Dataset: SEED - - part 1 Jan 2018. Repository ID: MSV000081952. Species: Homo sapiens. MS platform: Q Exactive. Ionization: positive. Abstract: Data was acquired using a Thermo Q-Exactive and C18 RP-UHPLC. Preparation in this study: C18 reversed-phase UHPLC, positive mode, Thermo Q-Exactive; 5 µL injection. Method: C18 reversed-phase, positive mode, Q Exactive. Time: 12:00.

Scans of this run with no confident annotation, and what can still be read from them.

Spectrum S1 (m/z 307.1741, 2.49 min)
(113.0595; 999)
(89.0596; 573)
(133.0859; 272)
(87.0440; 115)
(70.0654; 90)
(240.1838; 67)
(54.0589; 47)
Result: Best ion formula, uncertain: C14H27O7+. Estimated probability 0.61.
Fragment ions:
m/z 87.0440 C4H7O2+
m/z 89.0596 C4H9O2+
m/z 113.0595 C6H9O2+ (loss of C8H18O5)
m/z 133.0859 C6H13O3+ (loss of C8H14O4)

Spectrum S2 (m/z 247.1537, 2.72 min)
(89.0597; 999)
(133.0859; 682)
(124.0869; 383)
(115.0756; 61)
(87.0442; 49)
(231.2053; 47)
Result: Best ion formula, uncertain: C12H23O5+. Estimated probability 0.85.
Possible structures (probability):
30% 18-Crown-6, C1COCCOCCOCCOCCOCCO1 as [M+H-H2O]+
12% Hexaethylene glycol, OCCOCCOCCOCCOCCOCCO as [M+H-2H2O]+
58% other
Fragment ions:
m/z 87.0442 C4H7O2+ (loss of C8H16O3)
m/z 89.0597 C4H9O2+ (loss of C8H14O3)
m/z 115.0756 C6H11O2+ (loss of C6H12O3)
m/z 133.0859 C6H13O3+ (loss of C6H10O2)

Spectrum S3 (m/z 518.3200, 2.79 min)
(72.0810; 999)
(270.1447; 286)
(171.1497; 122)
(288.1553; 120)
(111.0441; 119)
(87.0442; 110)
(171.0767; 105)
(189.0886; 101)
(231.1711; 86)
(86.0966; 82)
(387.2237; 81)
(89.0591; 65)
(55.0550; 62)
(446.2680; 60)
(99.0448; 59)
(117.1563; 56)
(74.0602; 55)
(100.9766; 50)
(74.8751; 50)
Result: Small ions: 171.1497 C9H19N2O+, 171.0767 C7H11N2O3+, 111.0441 C6H7O2+, 89.0591 C4H9O2+, 87.0442 C4H7O2+, 86.0966 C5H12N+, 74.0602 C3H8NO+, 72.0810 C4H10N+. No formula scored well. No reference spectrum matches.

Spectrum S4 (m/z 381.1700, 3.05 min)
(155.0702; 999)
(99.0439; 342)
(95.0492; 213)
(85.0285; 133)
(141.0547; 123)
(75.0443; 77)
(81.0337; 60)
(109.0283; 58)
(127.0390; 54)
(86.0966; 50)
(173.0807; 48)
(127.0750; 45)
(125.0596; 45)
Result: Candidate ion formulas, none certain: C23H25O5+ (93% of fragment height). If C23H25O5+: main product ions: 173.0807 C8H13O4+, 155.0702 C8H11O3+, 141.0547 C7H9O3+, 127.0750 C7H11O2+, 127.0390 C6H7O3+, 125.0596 C7H9O2+, 109.0283 C6H5O2+, 99.0439 C5H7O2+, 95.0492 C6H7O+, 85.0285 C4H5O2+, 81.0337 C5H5O+, 75.0443 C3H7O2+. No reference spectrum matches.

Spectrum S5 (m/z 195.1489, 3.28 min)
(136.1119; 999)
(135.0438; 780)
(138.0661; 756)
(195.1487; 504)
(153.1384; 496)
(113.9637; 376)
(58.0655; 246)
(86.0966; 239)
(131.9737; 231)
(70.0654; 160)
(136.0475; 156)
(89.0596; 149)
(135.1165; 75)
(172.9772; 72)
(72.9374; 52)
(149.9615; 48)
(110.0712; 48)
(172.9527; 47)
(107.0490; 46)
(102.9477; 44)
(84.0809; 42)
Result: Best ion formula, uncertain: C11H19N2O+.

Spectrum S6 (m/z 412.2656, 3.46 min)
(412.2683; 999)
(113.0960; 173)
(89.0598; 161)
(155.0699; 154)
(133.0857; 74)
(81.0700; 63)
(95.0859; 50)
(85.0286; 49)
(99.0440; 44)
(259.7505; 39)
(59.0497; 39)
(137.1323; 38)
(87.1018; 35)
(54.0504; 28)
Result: Small ions: 155.0699 C8H11O3+, 137.1323 C10H17+, 133.0857 C6H13O3+, 113.0960 C7H13O+, 99.0440 C5H7O2+, 95.0859 C7H11+, 89.0598 C4H9O2+, 85.0286 C4H5O2+, 81.0700 C6H9+, 59.0497 C3H7O+. No formula scored well. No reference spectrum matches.

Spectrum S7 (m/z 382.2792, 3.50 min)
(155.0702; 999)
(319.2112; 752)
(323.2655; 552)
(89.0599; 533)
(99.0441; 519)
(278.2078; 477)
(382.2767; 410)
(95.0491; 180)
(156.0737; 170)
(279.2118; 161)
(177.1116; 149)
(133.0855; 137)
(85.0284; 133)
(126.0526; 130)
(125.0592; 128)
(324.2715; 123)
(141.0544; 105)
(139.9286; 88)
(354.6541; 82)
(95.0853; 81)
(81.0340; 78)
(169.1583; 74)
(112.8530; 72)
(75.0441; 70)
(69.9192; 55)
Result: Best ion formula, uncertain: C18H40NO7+. This ion alone may not settle the call. Estimated probability 0.65.
Fragment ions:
m/z 75.0441 C3H7O2+
m/z 81.0340 C5H5O+
m/z 85.0284 C4H5O2+
m/z 89.0599 C4H9O2+
m/z 95.0491 C6H7O+
m/z 95.0853 C7H11+
m/z 99.0441 C5H7O2+
m/z 125.0592 C7H9O2+
m/z 133.0855 C6H13O3+
m/z 141.0544 C7H9O3+
m/z 155.0702 C8H11O3+
m/z 169.1583 C11H21O+
m/z 177.1116 C8H17O4+
m/z 319.2112 C16H31O6+ (loss of C2H9NO)
m/z 382.2767 C18H40NO7+ (precursor)

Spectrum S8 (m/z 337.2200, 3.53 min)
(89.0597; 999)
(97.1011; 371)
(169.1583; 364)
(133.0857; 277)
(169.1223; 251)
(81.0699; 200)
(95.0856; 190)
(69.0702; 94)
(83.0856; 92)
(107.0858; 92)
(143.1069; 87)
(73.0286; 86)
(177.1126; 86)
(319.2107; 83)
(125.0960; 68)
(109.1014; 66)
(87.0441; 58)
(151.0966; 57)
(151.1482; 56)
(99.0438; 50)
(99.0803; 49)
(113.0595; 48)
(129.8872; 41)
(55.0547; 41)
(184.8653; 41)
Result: Small ions: 169.1583 C11H21O+, 169.1223 C10H17O2+, 151.1482 C11H19+, 143.1069 C8H15O2+, 133.0857 C6H13O3+, 125.0960 C8H13O+, 109.1014 C8H13+, 107.0858 C8H11+, 99.0438 C5H7O2+, 97.1011 C7H13+, 95.0856 C7H11+, 89.0597 C4H9O2+, 87.0441 C4H7O2+, 83.0856 C6H11+, 81.0699 C6H9+, 73.0286 C3H5O2+, 69.0702 C5H9+. No formula scored well. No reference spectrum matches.

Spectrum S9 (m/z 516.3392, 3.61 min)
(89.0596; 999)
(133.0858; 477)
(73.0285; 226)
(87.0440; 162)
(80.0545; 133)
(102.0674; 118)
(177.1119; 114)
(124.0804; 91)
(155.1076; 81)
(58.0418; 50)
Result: Best ion formula, uncertain: C23H50NO11+. Estimated probability 0.67.
Possible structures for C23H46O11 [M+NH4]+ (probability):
15% C=CCOCCOCCOCCOCCOCCOCCOCCOCCOCCOCCO
7% C=C(C)OCCOCCOCCOCCOCCOCCOCCOCCOCCOCCO (in silico)
78% other
Fragment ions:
m/z 73.0285 C3H5O2+
m/z 87.0440 C4H7O2+
m/z 89.0596 C4H9O2+
m/z 133.0858 C6H13O3+
m/z 177.1119 C8H17O4+

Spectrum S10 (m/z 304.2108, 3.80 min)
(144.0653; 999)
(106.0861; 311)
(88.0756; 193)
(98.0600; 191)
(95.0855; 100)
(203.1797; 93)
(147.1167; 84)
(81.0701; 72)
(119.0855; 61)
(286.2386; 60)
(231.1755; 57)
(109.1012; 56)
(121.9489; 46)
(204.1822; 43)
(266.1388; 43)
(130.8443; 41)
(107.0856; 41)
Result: Best ion formula, uncertain: C15H30NO5+. Estimated probability 0.61.
Fragment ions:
m/z 81.0701 C6H9+
m/z 88.0756 C4H10NO+
m/z 95.0855 C7H11+
m/z 98.0600 C5H8NO+
m/z 106.0861 C4H12NO2+ (loss of C11H18O3)
m/z 107.0856 C8H11+ (loss of C7H19NO5)
m/z 109.1012 C8H13+ (loss of C7H17NO5)
m/z 119.0855 C9H11+ (loss of C6H19NO5)
m/z 144.0653 C6H10NO3+ (loss of C9H20O2)
m/z 147.1167 C11H15+ (loss of C4H15NO5)

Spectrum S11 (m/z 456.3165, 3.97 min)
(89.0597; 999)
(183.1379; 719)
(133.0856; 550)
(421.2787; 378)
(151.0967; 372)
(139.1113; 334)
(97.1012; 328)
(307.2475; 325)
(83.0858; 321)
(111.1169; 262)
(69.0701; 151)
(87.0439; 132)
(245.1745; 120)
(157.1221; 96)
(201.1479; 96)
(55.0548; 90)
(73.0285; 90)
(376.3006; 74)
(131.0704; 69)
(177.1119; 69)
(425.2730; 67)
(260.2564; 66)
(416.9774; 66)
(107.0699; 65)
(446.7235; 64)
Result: Ion C21H46NO9+, likely [M+NH4]+ of C21H42O9; structure open. Class: Fatty Acyls. A better scan would help confirm this. Estimated probability 0.88.
Fragment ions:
m/z 55.0548 C4H7+
m/z 69.0701 C5H9+
m/z 73.0285 C3H5O2+
m/z 83.0858 C6H11+
m/z 87.0439 C4H7O2+
m/z 89.0597 C4H9O2+
m/z 97.1012 C7H13+
m/z 107.0699 C4H11O3+
m/z 111.1169 C8H15+
m/z 131.0704 C6H11O3+
m/z 133.0856 C6H13O3+
m/z 139.1113 C9H15O+
m/z 151.0967 C6H15O4+
m/z 157.1221 C9H17O2+
m/z 177.1119 C8H17O4+
m/z 183.1379 C11H19O2+
m/z 201.1479 C11H21O3+
m/z 245.1745 C13H25O4+
m/z 307.2475 C16H35O5+ (loss of C5H11NO4)
m/z 421.2787 C21H41O8+ (loss of H2O + NH3)
m/z 425.2730 C20H41O9+ (loss of CH5N)

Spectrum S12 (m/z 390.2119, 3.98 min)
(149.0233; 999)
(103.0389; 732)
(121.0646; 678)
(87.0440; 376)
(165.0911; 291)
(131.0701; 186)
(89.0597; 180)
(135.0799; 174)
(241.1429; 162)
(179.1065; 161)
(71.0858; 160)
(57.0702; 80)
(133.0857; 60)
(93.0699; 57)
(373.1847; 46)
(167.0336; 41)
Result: Ion C18H32NO8+, likely [M+NH4]+ of C18H28O8; structure open. Estimated probability 0.84.
Possible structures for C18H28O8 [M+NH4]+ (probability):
48% O=C(O)COCCOCCOCCOCCOCCOc1ccccc1
52% other
Fragment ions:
m/z 57.0702 C4H9+
m/z 71.0858 C5H11+
m/z 87.0440 C4H7O2+
m/z 89.0597 C4H9O2+
m/z 93.0699 C7H9+
m/z 103.0389 C4H7O3+
m/z 121.0646 C8H9O+
m/z 131.0701 C6H11O3+
m/z 133.0857 C6H13O3+
m/z 135.0799 C9H11O+
m/z 149.0233 C8H5O3+
m/z 165.0911 C10H13O2+
m/z 167.0336 C8H7O4+
m/z 179.1065 C11H15O2+
m/z 241.1429 C13H21O4+ (loss of C5H11NO4)
m/z 373.1847 C18H29O8+ (loss of NH3)

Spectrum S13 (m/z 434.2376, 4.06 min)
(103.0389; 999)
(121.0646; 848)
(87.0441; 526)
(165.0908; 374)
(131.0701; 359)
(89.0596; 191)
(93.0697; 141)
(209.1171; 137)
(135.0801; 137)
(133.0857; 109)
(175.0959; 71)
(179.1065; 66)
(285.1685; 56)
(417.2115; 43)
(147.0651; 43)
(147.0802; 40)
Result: [M+NH4]+ of C20H32O9; best candidate, uncertain: O=C(O)COCCOCCOCCOCCOCCOCCOc1ccccc1. Estimated probability 0.53.
Possible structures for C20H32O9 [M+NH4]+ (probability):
53% O=C(O)COCCOCCOCCOCCOCCOCCOc1ccccc1
47% other
Fragment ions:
m/z 87.0441 C4H7O2+
m/z 89.0596 C4H9O2+
m/z 93.0697 C7H9+
m/z 103.0389 C4H7O3+
m/z 121.0646 C8H9O+
m/z 131.0701 C6H11O3+
m/z 133.0857 C6H13O3+
m/z 135.0801 C9H11O+
m/z 147.0651 C6H11O4+
m/z 147.0802 C10H11O+
m/z 165.0908 C10H13O2+
m/z 175.0959 C8H15O4+
m/z 179.1065 C11H15O2+
m/z 209.1171 C12H17O3+
m/z 285.1685 C15H25O5+ (loss of C5H11NO4)
m/z 417.2115 C20H33O9+ (loss of NH3)

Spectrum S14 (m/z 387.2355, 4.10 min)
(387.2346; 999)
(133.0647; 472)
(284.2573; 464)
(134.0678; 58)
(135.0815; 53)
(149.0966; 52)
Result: Ion formula C18H36NaO7+; adduct and structure open. This ion alone may not settle the call.

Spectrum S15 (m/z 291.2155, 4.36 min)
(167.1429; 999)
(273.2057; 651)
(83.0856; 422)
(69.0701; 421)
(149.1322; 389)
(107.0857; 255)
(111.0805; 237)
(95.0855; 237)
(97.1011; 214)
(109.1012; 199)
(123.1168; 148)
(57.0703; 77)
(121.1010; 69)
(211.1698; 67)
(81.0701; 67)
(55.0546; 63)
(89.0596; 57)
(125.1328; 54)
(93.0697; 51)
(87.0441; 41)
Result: Losses from the precursor: H2O to 273.2057. Candidate ion formulas, none certain: C15H31O5+ (89% of fragment height). Top candidate: [M+H]+ of C15H30O5. If C15H31O5+: peaks explained: 273.2057 C15H29O4+, 211.1698 C13H23O2+, 149.1322 C11H17+, 125.1328 C9H17+, 123.1168 C9H15+, 121.1010 C9H13+, 111.0805 C7H11O+, 109.1012 C8H13+, 107.0857 C8H11+, 97.1011 C7H13+, 95.0855 C7H11+, 93.0697 C7H9+, 89.0596 C4H9O2+, 87.0441 C4H7O2+, 83.0856 C6H11+, 81.0701 C6H9+, 69.0701 C5H9+, 57.0703 C4H9+, 55.0546 C4H7+. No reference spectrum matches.
